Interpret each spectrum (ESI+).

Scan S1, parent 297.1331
81.0705 35 C6H9+
83.0497 15 C5H7O+
93.0704 16 C7H9+
95.0862 44 C7H11+
105.0704 15 C8H9+
107.0496 100 C7H7O+
107.0859 28 C8H11+
109.1014 35 C8H13+
119.0857 20 C9H11+
121.1013 24 C9H13+
123.1172 15 C9H15+
133.1013 15 C10H13+
135.1171 15 C10H15+
145.1012 17 C11H13+
157.0495 14 C7H9O4+
195.1173 18
197.1326 20
201.1273 15 C14H17O+ (loss of CH4O5)
209.1327 14
225.1278 39
237.1278 18
237.1642 19
239.1422 14
251.1794 14
265.1220 16
269.1903 20
279.1750 20
279.2317 57
What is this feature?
Tentative composition C15H21O6+. Estimated probability 0.81. Retention time: 10.2 min.

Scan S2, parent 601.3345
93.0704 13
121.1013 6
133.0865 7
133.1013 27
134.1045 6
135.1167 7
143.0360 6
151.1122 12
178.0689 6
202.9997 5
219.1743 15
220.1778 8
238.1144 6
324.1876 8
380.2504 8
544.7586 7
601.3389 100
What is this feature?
Fragments with one fitting formula: 151.1122 C10H15O+, 135.1167 C10H15+, 133.1013 C10H13+, 133.0865 C6H13O3+, 121.1013 C9H13+, 93.0704 C7H9+. Commonly read as 133.0865 (polyethylene glycol unit), though other structures fit. Formula: undetermined. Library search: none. Retention time: 10.7 min.

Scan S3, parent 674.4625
81.0706 9 C6H9+
83.0499 10 C5H7O+
83.0862 3
95.0860 8 C7H11+
97.1016 3
101.0602 6 C5H9O2+
107.0494 14 C7H7O+ hydroxybenzyl
107.0862 3
109.1016 6 C8H13+
121.1015 4
123.1171 3
135.1170 3
149.0597 12 C9H9O2+
159.0810 3
161.0810 5 C7H13O4+
163.1118 28 C11H15O+
205.1224 3
219.1742 16 C15H23O+ from *Cc1cc(C(C)(C)C)c(O)c(C(C)(C)C)c1
267.1229 100 C14H19O5+
323.1855 89 C18H27O5+
379.2487 4
415.1756 38
433.1856 21 C23H29O8+
471.2380 28
489.2487 14 C27H37O8+
527.3008 32
545.3113 4 C31H45O8+
621.3871 7
What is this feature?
[M+NH4]+ of C39H60O8, probably CC(C)(C)c1cc(CCC(=O)OCC(CO)(CO)COC(=O)CCc2cc(C(C)(C)C)c(O)c(C(C)(C)C)c2)cc(C(C)(C)C)c1O. Likely class: Benzene and substituted derivatives. Estimated probability 0.76. Retention time: 11.0 min.
Structure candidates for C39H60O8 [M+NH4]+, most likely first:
  CC(C)(C)c1cc(CCC(=O)OCC(CO)(CO)COC(=O)CCc2cc(C(C)(C)C)c(O)c(C(C)(C)C)c2)cc(C(C)(C)C)c1O 76%
  something else 24%

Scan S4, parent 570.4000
81.0705 6 C6H9+
83.0497 6 C5H7O+
95.0858 5 C7H11+
116.9052 5
117.0911 8 C6H13O2+
119.0854 5 C9H11+
121.1020 5 C9H13+
133.0843 5
153.0552 7 C8H9O3+
159.1170 10 C12H15+
161.1993 6
181.0509 7 C9H9O4+
209.1174 33 C12H17O3+
233.1543 9 C15H21O2+
237.1124 100 C13H17O4+
287.1920 6
293.1745 44
313.8649 7
313.8995 8
411.2384 27 C22H35O7+
423.3088 7
535.3618 13
Best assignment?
Likely formula C31H52O8 ([M+NH4]+, ion C31H56NO8+). Estimated probability 0.71. Retention time: 11.2 min.

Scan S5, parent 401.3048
203.1078 2
215.1069 5 C14H15O2+
243.1746 16 C17H23O+
259.1696 19 C17H23O2+
271.1687 4
289.1805 7 C18H25O3+
299.2354 6
327.2310 7
345.2424 100 C22H33O3+ (loss of C4H8)
401.3044 15 C26H41O3+ precursor
What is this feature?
Likely formula C26H40O3 ([M+H]+, ion C26H41O3+). Estimated probability 0.86. Retention time: 11.3 min.

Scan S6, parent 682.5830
83.0861 3
85.1018 15 C6H13+
87.0445 19 C4H7O2+
89.0603 22
95.0865 4
97.1019 3
103.0758 100 C5H11O2+
121.0864 6 C5H13O3+
131.0709 4
133.0864 3
147.1016 22 C7H15O3+
151.0970 2
163.0967 3
207.1231 3
682.5754 5
What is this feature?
Likely formula C37H76O9 ([M+NH4]+, ion C37H80NO9+). Estimated probability 0.71. Retention time: 11.6 min.

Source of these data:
Source given for the study: environmental samples
Mass spectrometer: Q Exactive
Preparation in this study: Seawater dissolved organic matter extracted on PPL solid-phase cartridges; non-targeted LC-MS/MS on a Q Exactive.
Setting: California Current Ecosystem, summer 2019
Extract: PPL solid-phase extraction
Material: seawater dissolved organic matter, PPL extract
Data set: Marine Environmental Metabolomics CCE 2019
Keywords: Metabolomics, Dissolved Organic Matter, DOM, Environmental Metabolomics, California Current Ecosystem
